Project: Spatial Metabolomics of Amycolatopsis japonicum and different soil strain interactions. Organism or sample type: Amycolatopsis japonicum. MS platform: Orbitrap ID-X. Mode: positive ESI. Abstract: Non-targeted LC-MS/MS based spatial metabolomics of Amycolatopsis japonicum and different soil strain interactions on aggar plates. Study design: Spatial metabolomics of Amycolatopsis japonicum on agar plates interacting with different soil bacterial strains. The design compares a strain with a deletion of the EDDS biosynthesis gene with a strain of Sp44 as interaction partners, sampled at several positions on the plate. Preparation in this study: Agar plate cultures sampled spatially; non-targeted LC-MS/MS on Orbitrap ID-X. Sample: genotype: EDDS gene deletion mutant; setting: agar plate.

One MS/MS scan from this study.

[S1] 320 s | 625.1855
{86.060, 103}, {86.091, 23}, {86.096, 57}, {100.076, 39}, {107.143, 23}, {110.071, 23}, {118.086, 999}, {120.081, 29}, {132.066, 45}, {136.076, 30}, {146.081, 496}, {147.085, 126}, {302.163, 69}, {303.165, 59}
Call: Tentative formulas, best first: C31H33N2O10S+ 0.27. Fragments with one fitting formula: 146.081 C6H12NO3+, 118.086 C5H12NO2+, 86.096 C5H12N+, 86.060 C4H8NO+.
